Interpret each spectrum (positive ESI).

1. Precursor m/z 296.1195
{"ions": [[135.0639, 0.21], [149.0670, 0.10], [165.0242, 0.23], [179.0347, 0.09], [194.0495, 0.20, "C7H8N5S+ loss of C5H10O2"], [197.0384, 0.17, "C8H9N2O2S+ loss of C4H9N3"], [199.0989, 0.07], [200.0937, 0.09, "C10H10N5+ loss of C2H8O2S"], [212.0601, 0.13, "C7H10N5OS+ loss of C5H8O"], [214.1060, 0.08], [215.1070, 0.06], [220.0616, 0.06], [231.0730, 0.12], [233.0714, 0.06], [245.0744, 0.07], [246.0811, 1.00, "C11H12N5S+ loss of CH6O2"], [247.0841, 0.17], [248.0849, 0.11], [260.0995, 0.13, "C12H14N5S+ loss of 2 H2O"], [263.0860, 0.39], [264.0847, 0.07], [278.1055, 0.11, "C12H16N5OS+ loss of H2O"]]}
ID: Ion formula probably C12H18N5O2S+. RT = 1.8 min

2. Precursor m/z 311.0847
{"ions": [[92.0454, 0.31], [93.0510, 0.06], [108.0426, 1.00], [109.0472, 0.05], [125.0577, 0.05], [126.0641, 0.03], [127.0475, 0.08], [141.0513, 0.09], [154.0611, 0.19, "C6H8N3O2+ from *Nc1cc(OC)nc(OC)n1"], [155.0663, 0.04], [156.0116, 0.23, "C6H6NO2S+ from *S(=O)(=O)c1ccc(N)cc1"], [156.0762, 0.98, "C6H10N3O2+ from *Nc1cc(OC)nc(OC)n1"], [157.0263, 0.03], [157.0769, 0.07], [173.0592, 0.12], [218.0239, 0.19, "C6H8N3O4S+ from *S(=O)(=O)Nc1cc(OC)nc(OC)n1"], [230.0822, 0.11], [231.0833, 0.02], [236.0393, 0.03], [245.1055, 0.41, "C12H13N4O2+ loss of H2O2S"], [246.1084, 0.06], [311.0844, 0.61, "precursor"]]}
ID: [M+H]+ of C12H14N4O4S, probably Sulfadimethoxine, COc1cc(NS(=O)(=O)c2ccc(N)cc2)nc(OC)n1. Class: Benzene and substituted derivatives. RT = 2.4 min.
Chance of each structure for C12H14N4O4S [M+H]+: Sulfadimethoxine, COc1cc(NS(=O)(=O)c2ccc(N)cc2)nc(OC)n1 0.77; sulphamoprine, COc1cc(OC)nc(NS(=O)(=O)c2ccc(N)cc2)n1 0.09; Sulfadoxine, COc1ncnc(NS(=O)(=O)c2ccc(N)cc2)c1OC 0.05; other 0.09

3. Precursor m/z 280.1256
{"ions": [[95.0838, 0.04, "C7H11+ loss of C5H7N5OS"], [123.0713, 0.06], [134.1022, 0.04], [148.0623, 0.32, "C6H6N5+ loss of C6H12OS"], [154.0391, 0.05], [166.0704, 0.13], [179.0550, 0.07], [181.0405, 0.09], [187.0521, 0.05], [196.0656, 1.00, "C7H10N5S+ loss of C5H8O"], [197.0687, 0.11], [208.0653, 0.06, "C8H10N5S+ loss of C4H8O"], [214.1153, 0.07], [219.0545, 0.08], [229.0515, 0.05], [237.0882, 0.09], [242.2539, 0.05], [245.0801, 0.08], [261.0825, 0.04], [262.1174, 0.09], [263.1119, 0.08], [278.0930, 0.05]]}
ID: Ion C12H18N5OS+, likely [M+H]+ of C12H17N5OS; structure open. Class: Imidazopyrimidines. This scan alone may not settle the call. RT = 2.5 min

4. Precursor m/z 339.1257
{"ions": [[237.0915, 0.20, "C16H13O2+ loss of C4H6O3"], [239.0739, 0.13], [240.0773, 0.17], [261.0955, 0.26], [262.0987, 0.13], [265.0878, 0.39, "C17H13O3+ loss of C3H6O2"], [266.0723, 0.22], [273.0908, 0.12, "C19H13O2+ loss of CH6O3"], [278.0943, 0.14], [279.0967, 0.31], [280.1057, 0.14], [289.0890, 0.23, "C19H13O3+ loss of CH6O2"], [290.0911, 0.12], [291.0971, 0.19], [293.1172, 0.45, "C19H17O3+ loss of CH2O2"], [296.1030, 0.16], [297.1135, 0.22, "C18H17O4+ loss of C2H2O"], [306.0931, 0.15], [321.1138, 1.00, "C20H17O4+ loss of H2O"], [322.1173, 0.28], [323.1292, 0.50], [337.1572, 0.14]]}
ID: Ion C20H19O5+, likely [M+H]+ of C20H18O5; structure open. RT = 2.1 min.
Chance of each structure for C20H18O5 [M+H]+: COc1cccc2c1C1Oc3ccc4c(c3C2O1)C(=O)CC(C)(O)C4 0.04; 12-deoxo-12-hydroxy-8-O-methyltetrangomycin, COc1cccc2c1C(=O)c1ccc3c(c1C2O)C(=O)CC(C)(O)C3 0.03; Donghaecyclinone A, COc1cccc2c1C1Oc3ccc4c(c3C2O1)C(=O)CC(C)C4O 0.03; other 0.90

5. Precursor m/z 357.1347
{"ions": [[163.0397, 0.18, "C9H7O3+ loss of C11H14O3"], [225.0916, 0.18, "C15H13O2+ loss of C5H8O4"], [249.0915, 0.17, "C17H13O2+ loss of C3H8O4"], [252.0798, 0.19], [253.0854, 0.59, "C16H13O3+ loss of C4H8O3"], [254.0925, 0.12], [267.1033, 0.31, "C17H15O3+ loss of C3H6O3"], [275.0957, 0.11], [276.0822, 0.24], [277.0862, 0.56, "C18H13O3+ loss of C2H8O3"], [278.0927, 0.23], [279.0737, 0.13], [280.0701, 0.37], [291.1036, 0.46, "C19H15O3+ loss of CH6O3"], [292.1038, 0.13], [294.0926, 0.15], [295.0988, 0.40, "C18H15O4+ loss of C2H6O2"], [296.1018, 0.22], [319.0984, 1.00], [320.1008, 0.24], [337.1092, 0.27], [338.1109, 0.13]]}
ID: Composition C20H21O6+; not identified further. RT = 2.2 min

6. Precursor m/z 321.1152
{"ions": [[237.0925, 0.12, "C16H13O2+ loss of C4H4O2"], [247.0781, 0.10, "C17H11O2+ loss of C3H6O2"], [248.0826, 0.24], [259.0760, 0.11, "C18H11O2+ loss of C2H6O2"], [260.0854, 0.28], [261.0895, 0.16, "C18H13O2+ loss of C2H4O2"], [262.0904, 0.12], [263.0777, 0.37], [273.0969, 0.19], [275.0890, 0.12], [276.0817, 0.20], [277.1070, 0.14], [278.1011, 0.14], [279.1044, 0.23, "C18H15O3+ loss of C2H2O"], [281.1231, 0.14], [288.0814, 0.10], [291.1021, 1.00, "C19H15O3+ loss of CH2O"], [292.1041, 0.18], [303.1045, 0.40, "C20H15O3+ loss of H2O"], [304.0940, 0.12], [305.1155, 0.20], [321.1188, 0.18]]}
ID: Ion formula probably C20H17O4+. RT = 2.5 min

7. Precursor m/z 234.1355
{"ions": [[91.0500, 0.07], [108.0613, 0.04], [123.0643, 0.04], [133.0497, 0.12, "C6H5N4+ loss of C5H11NO"], [146.0586, 0.06], [150.0776, 1.00, "C6H8N5+ loss of C5H8O"], [151.0810, 0.17], [155.0423, 0.04], [162.0694, 0.05], [163.0585, 0.03], [200.1122, 0.05], [201.1044, 0.04]]}
ID: Ion C11H16N5O+, likely [M+H]+ of C11H15N5O; structure open. Class: Imidazopyrimidines. This scan alone may not settle the call. RT = 1.3 min.
Chance of each structure for C11H15N5O [M+H]+: 2-methyl-4-[(9-methylpurin-6-yl)amino]but-2-en-1-ol, CC(=CCNc1ncnc2c1ncn2C)CO 0.29; 2-methyl-4-[(7-methylpurin-6-yl)amino]but-2-en-1-ol, CC(=CCNc1ncnc2ncn(C)c12)CO 0.04; CC(=CCNc1ncn(C)c2ncnc1-2)CO (in silico) 0.04; other 0.63

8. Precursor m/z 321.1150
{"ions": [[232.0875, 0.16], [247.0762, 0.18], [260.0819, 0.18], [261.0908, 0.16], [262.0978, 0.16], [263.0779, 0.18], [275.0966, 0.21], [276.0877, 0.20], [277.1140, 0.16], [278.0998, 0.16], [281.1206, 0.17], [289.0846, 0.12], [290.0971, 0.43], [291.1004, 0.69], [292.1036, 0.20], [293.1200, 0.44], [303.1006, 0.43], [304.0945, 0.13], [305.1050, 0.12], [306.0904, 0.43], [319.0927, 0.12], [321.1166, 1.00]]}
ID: Neutral losses: H2O to 303.1006, CO to 293.1200, CH2O to 291.1004, C2H4O2 to 261.0908. RT = 3.7 min

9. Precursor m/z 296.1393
{"ions": [[112.9940, 0.06], [161.0629, 0.05], [164.0940, 1.00, "C7H10N5+ loss of C5H8O4"], [165.0974, 0.11], [196.0434, 0.05], [296.1353, 0.10, "precursor"]]}
ID: Ion formula probably C12H18N5O4+. This scan alone may not settle the call. RT = 1.2 min

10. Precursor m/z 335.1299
{"ions": [[232.0891, 0.06], [245.0965, 0.03], [259.0767, 0.02], [260.0841, 0.31], [261.0882, 0.06], [271.0774, 0.53, "C19H11O2+ loss of C2H8O2"], [272.0811, 0.20], [273.0786, 0.06], [275.1085, 0.54, "C19H15O2+ loss of C2H4O2"], [276.1091, 0.11], [285.0928, 0.02], [286.0984, 0.04], [288.0775, 0.23], [289.0855, 0.14, "C19H13O3+ loss of C2H6O"], [290.0911, 0.03], [303.1034, 1.00, "C20H15O3+ loss of CH4O"], [304.1062, 0.33], [305.1053, 0.05], [319.0957, 0.04, "C20H15O4+ loss of CH4"], [320.1037, 0.02]]}
ID: Ion C21H19O4+, likely [M+H]+ of C21H18O4; structure open. RT = 3.6 min

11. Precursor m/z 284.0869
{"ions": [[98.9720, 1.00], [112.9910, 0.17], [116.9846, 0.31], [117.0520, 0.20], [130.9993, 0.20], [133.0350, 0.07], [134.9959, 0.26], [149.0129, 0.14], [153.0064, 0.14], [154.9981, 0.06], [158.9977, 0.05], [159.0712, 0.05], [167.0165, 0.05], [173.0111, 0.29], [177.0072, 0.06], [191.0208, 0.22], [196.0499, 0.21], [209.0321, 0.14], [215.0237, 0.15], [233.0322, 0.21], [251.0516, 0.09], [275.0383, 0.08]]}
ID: Reads as calcium adduct ion (CaC17H17Na+). RT = 0.9 min

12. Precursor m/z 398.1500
{"ions": [[182.0488, 0.41], [183.0490, 0.04], [231.0708, 0.03], [248.0983, 0.15], [249.1004, 0.03], [266.1080, 1.00, "C11H16N5OS+ loss of C5H8O4"], [267.1090, 0.11], [268.1049, 0.06], [305.1404, 0.04]]}
ID: Tentatively 2-Methylthioribosyl-trans-zeatin, CSc1nc(NCC=C(C)CO)c2ncn(C3OC(CO)C(O)C3O)c2n1 (C16H23N5O5S, [M+H]+). RT = 2.1 min.
Chance of each structure for C16H23N5O5S [M+H]+: 2-Methylthioribosyl-trans-zeatin, CSc1nc(NCC=C(C)CO)c2ncn(C3OC(CO)C(O)C3O)c2n1 0.70; other 0.30

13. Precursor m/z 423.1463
{"ions": [[245.1001, 0.06], [260.0815, 0.04], [272.0868, 0.06], [273.0821, 0.04], [274.0898, 0.05], [275.1000, 0.06], [277.1236, 0.04, "C19H17O2+ loss of C5H6O5"], [279.1053, 0.06], [288.0744, 0.06], [291.1090, 0.10], [303.1050, 1.00, "C20H15O3+ loss of C4H8O4"], [304.1039, 0.27], [315.0969, 0.05], [316.0757, 0.05], [317.0846, 0.18], [318.0904, 0.05], [331.0983, 0.15, "C21H15O4+ loss of C3H8O3"], [332.0874, 0.05], [359.0984, 0.05], [377.1104, 0.06], [405.1307, 0.11, "C24H21O6+ loss of H2O"], [421.2963, 0.41]]}
ID: Ion C24H23O7+, likely [M+H]+ of C24H22O7; structure open. This scan alone may not settle the call. RT = 4.2 min

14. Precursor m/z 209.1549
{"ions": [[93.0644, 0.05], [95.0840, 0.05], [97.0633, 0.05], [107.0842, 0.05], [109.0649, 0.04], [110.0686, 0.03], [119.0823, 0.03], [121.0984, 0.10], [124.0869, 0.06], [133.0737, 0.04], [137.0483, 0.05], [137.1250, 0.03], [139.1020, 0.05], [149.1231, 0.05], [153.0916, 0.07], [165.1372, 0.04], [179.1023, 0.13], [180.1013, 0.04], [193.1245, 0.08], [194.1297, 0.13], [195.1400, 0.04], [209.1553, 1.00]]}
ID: Ion formula probably C13H21O2+. This scan alone may not settle the call. RT = 4.2 min

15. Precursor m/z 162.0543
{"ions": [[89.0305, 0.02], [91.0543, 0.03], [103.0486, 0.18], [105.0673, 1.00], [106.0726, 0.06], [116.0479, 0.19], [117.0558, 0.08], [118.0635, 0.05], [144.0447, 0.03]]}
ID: Neutral losses: CH2O2 to 116.0479. RT = 2.1 min

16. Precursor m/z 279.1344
{"ions": [[124.0389, 0.03], [132.0597, 0.04], [145.0996, 0.02], [146.0595, 0.03], [147.0914, 1.00, "C9H11N2+ loss of C5H8O4"], [148.0921, 0.11], [149.0181, 0.03], [154.0865, 0.03], [198.0977, 0.03], [213.1102, 0.04, "C11H17O4+ loss of C3H2N2"], [214.0933, 0.05], [216.1014, 0.03], [231.1155, 0.12], [242.0884, 0.02], [243.0779, 0.03], [249.1263, 0.05], [259.1085, 0.08], [260.0972, 0.02], [277.1202, 0.03]]}
ID: Ion formula probably C14H19N2O4+. RT = 1.3 min.
Chance of each structure for C14H18N2O4 [M+H]+: alpha-ribazole, Cc1cc2ncn(C3OC(CO)C(O)C3O)c2cc1C 0.46; other 0.54

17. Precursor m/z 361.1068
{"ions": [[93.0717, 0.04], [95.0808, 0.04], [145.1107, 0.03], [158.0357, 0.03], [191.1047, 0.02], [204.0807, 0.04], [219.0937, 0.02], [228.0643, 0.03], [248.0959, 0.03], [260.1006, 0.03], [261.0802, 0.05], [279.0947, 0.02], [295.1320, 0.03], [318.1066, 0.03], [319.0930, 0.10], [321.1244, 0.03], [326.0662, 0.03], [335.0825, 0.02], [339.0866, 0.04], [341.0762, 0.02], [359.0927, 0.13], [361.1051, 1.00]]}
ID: Composition C20H18NaO5+; not identified further. Another ion of the same compound would help confirm this. RT = 2.5 min

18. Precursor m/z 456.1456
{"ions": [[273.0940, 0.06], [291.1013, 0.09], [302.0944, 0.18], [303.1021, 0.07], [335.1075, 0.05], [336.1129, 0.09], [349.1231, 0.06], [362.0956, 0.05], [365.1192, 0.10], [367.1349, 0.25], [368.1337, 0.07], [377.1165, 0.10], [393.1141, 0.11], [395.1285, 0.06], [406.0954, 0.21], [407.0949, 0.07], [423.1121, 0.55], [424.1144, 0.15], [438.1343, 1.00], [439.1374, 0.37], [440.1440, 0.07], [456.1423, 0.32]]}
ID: Neutral losses: H2O to 438.1343. Formula candidates: C19H26N3O8S+ (score 0.39, explains 100%). RT = 3.4 min

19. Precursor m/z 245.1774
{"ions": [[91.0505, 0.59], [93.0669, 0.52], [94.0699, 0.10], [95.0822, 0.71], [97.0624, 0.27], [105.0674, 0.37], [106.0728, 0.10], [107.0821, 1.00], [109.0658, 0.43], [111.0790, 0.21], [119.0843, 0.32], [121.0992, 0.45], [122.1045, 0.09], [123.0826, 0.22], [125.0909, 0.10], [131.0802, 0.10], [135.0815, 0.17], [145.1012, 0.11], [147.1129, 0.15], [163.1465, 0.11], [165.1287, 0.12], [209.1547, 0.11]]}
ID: Composition C13H25O4+; not identified further. Another ion of the same compound would help confirm this. Some main peaks are unassigned, so the spectrum may be mixed. RT = 3.0 min

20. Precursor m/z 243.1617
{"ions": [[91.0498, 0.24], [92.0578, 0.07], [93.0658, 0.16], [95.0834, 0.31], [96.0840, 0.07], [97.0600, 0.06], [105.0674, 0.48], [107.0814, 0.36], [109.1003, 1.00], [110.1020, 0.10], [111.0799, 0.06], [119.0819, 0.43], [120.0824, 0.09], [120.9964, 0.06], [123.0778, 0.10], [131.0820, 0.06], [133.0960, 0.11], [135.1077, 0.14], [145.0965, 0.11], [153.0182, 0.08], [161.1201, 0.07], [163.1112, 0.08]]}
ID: Ion formula probably C13H23O4+. Some main peaks are unassigned, so the spectrum may be mixed. RT = 1.6 min

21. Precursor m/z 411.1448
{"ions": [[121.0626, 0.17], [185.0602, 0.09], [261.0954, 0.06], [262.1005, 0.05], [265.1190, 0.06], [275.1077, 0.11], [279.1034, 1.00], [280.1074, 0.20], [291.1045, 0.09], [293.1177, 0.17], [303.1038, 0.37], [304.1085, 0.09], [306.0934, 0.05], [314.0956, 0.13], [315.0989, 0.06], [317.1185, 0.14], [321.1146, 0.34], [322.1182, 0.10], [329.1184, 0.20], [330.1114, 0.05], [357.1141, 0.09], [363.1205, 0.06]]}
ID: Neutral losses: C5H8O4 to 279.1034. Formula candidates: C21H24NaO7+ (score 0.14, explains 96%). RT = 3.2 min

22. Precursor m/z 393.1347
{"ions": [[145.0631, 0.06, "C10H9O+"], [259.1106, 0.09, "C19H15O+ loss of C4H6O5"], [261.0965, 0.06], [262.1012, 0.19], [272.0884, 0.07], [273.0983, 0.06], [274.0958, 0.08], [276.0851, 0.08], [277.1234, 0.39, "C19H17O2+ loss of C4H4O4"], [278.1260, 0.07], [287.1118, 0.14], [290.0972, 0.14], [291.1044, 1.00, "C19H15O3+ loss of C4H6O3"], [292.1049, 0.22], [300.0788, 0.10], [305.1211, 0.69], [306.1212, 0.13], [315.1024, 0.46, "C21H15O3+ loss of C2H6O3"], [316.1061, 0.10], [333.1133, 0.26, "C21H17O4+ loss of C2H4O2"], [334.1267, 0.08], [357.1130, 0.09, "C23H17O4+ loss of 2 H2O"]]}
ID: Ion formula probably C23H21O6+. RT = 3.9 min

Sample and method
Organism: Streptomyces sp. QL37
Instrument: microTOF LC
Preparation in this study: Culture extracts diluted 1:10 and analysed by microTOF LC-MS; media controls diluted 1:10 or 1:100.
This injection: medium: minimal medium (MM); genotype: overexpression of lugOIV under ermE promoter
Dataset: Streptomyces species QL37 standards
Accession: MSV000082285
